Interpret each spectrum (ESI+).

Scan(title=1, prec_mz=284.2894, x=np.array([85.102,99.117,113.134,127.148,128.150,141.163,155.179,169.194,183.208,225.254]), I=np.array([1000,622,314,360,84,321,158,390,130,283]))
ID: Formula: undetermined. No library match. Retention time: 8.0 min.

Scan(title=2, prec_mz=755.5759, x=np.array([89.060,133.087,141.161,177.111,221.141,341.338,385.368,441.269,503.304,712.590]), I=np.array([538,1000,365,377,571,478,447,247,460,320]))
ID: Small ions: 89.060 C4H9O2+. Often a marker: 89.060 (polyethylene glycol unit); isomers are possible. Formula: undetermined. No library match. Retention time: 8.5 min.

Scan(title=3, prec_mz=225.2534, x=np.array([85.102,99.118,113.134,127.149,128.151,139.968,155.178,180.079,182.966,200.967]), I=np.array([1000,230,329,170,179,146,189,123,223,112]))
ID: Small ions: 155.178 C11H23+. Formula: undetermined. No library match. Retention time: 8.0 min.

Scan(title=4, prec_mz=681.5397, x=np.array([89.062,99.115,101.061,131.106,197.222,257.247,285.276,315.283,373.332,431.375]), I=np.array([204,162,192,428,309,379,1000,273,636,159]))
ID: Formula: undetermined. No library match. Retention time: 8.5 min.

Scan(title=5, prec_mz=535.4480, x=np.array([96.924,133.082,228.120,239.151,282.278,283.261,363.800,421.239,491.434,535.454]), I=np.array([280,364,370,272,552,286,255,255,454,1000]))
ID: Formula: undetermined. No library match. Retention time: 8.6 min.

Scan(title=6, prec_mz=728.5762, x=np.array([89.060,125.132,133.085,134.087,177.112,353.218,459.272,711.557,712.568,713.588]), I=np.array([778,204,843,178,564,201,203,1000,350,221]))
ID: Small ions: 125.132 C9H17+, 89.060 C4H9O2+. Often a marker: 89.060 (polyethylene glycol unit); isomers are possible. Formula: undetermined. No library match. Retention time: 8.5 min.

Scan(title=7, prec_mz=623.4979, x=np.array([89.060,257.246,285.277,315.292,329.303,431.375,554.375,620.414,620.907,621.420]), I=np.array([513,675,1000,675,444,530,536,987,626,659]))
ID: Small ions: 89.060 C4H9O2+. Often a marker: 89.060 (polyethylene glycol unit); isomers are possible. Formula: undetermined. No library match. Retention time: 8.3 min.

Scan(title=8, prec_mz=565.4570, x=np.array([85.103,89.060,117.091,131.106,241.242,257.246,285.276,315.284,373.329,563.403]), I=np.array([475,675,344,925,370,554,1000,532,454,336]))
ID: Small ions: 89.060 C4H9O2+. Often a marker: 89.060 (polyethylene glycol unit); isomers are possible. Candidate ion formulas, none certain: C33H61N2O5+ 0.10. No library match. Retention time: 8.1 min.

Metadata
Source: Homo sapiens
Instrument: maXis
Preparation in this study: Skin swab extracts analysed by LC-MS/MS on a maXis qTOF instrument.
Material: skin swab extract
Dataset: skin swabs
